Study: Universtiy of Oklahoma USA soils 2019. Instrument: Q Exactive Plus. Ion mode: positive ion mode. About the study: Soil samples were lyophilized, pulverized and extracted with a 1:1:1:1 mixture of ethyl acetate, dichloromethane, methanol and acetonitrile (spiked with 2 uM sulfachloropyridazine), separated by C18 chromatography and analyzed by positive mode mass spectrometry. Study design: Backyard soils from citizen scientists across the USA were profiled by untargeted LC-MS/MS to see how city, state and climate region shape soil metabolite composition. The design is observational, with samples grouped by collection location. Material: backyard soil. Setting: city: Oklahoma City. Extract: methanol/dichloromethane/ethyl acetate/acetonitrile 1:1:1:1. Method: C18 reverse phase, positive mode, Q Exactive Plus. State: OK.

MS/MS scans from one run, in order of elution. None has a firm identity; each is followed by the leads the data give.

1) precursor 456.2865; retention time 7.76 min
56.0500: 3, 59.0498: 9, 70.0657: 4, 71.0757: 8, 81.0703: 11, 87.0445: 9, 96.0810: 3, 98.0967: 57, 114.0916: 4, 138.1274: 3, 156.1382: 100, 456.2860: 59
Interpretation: Fragments with one fitting formula: 98.0967 C6H12N+, 87.0445 C4H7O2+, 81.0703 C6H9+, 59.0498 C3H7O+. Tentative formulas, best first: C26H38N3O4+ (score 0.22, explains 90%).

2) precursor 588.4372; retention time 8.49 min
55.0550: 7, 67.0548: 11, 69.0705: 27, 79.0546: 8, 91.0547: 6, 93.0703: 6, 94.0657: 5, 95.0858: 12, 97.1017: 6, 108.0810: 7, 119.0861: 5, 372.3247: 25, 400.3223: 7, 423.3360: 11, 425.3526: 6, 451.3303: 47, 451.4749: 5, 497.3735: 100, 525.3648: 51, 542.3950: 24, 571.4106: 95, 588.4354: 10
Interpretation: Tentative composition C34H58N3O5+. Confidence 0.65.
Annotated peaks: 55.0550 C4H7+; 67.0548 C5H7+; 69.0705 C5H9+; 79.0546 C6H7+; 91.0547 C7H7+; 93.0703 C7H9+; 94.0657 C6H8N+; 95.0858 C7H11+; 97.1017 C7H13+; 108.0810 C7H10N+; 119.0861 C9H11+; 400.3223 C26H42NO2+; 423.3360 C28H43N2O+; 425.3526 C28H45N2O+; 451.3303 C26H45NO5+•; 497.3735 C31H49N2O3+ loss of C3H9NO2; 542.3950 C32H52N3O4+ loss of C2H6O; 571.4106 C34H55N2O5+ loss of NH3; 588.4354 C34H58N3O5+ (precursor)

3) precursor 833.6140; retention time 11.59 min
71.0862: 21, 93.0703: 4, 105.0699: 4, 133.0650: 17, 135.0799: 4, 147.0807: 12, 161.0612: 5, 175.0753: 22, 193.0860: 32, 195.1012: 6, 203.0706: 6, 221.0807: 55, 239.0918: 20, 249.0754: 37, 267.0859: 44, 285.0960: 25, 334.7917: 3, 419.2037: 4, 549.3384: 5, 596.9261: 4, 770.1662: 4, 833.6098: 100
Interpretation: Fragments with one fitting formula: 105.0699 C8H9+, 93.0703 C7H9+, 71.0862 C5H11+.
